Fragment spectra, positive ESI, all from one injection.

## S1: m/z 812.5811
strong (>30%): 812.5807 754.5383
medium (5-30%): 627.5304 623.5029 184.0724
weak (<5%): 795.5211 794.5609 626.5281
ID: Best ion formula, uncertain: C45H83NO9P+. A better scan would help confirm this. RT = 325 s.
Assigned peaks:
m/z 184.0724 C5H15NO4P+
m/z 623.5029 C34H72O7P+
m/z 754.5383 C42H77NO8P+ (loss of C3H6O)
m/z 812.5807 C45H83NO9P+ precursor

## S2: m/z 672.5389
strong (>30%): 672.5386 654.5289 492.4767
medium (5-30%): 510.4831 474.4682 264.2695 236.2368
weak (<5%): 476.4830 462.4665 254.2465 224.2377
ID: Probably HexCer 32:1;O2, C38H73NO8, as [M+H]+. RT = 332 s.
Assigned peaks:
m/z 236.2368 C16H30N+
m/z 264.2695 C18H34N+
m/z 474.4682 C32H60NO+
m/z 492.4767 C32H62NO2+
m/z 654.5289 C38H72NO7+ (loss of H2O)
m/z 672.5386 C38H74NO8+ precursor

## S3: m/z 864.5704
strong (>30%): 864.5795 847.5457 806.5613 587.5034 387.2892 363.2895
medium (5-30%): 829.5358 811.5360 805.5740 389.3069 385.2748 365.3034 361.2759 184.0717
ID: Best ion formula, uncertain: C48H83NO10P+. A better scan would help confirm this. RT = 334 s.
Assigned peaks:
m/z 363.2895 C23H39O3+
m/z 365.3034 C23H41O3+
m/z 385.2748 C25H37O3+
m/z 387.2892 C25H39O3+
m/z 389.3069 C25H41O3+
m/z 587.5034 C38H67O4+
m/z 805.5740 C47H82O8P+ (loss of CHNO2)
m/z 829.5358 C48H78O9P+ (loss of H2O + NH3)
m/z 847.5457 C48H80O10P+ (loss of NH3)
m/z 864.5795 C48H83NO10P+ precursor

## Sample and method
Species: Homo sapiens
Run details: dose: 200 µM oleate for 24 h; genotype: PNPLA3 knockdown (shRNA); medium: delipidated serum DMEM; material: HuH-7_Lok liver cell line cells; treatment: BSA-oleate; strain: HuH-7_Lok
Data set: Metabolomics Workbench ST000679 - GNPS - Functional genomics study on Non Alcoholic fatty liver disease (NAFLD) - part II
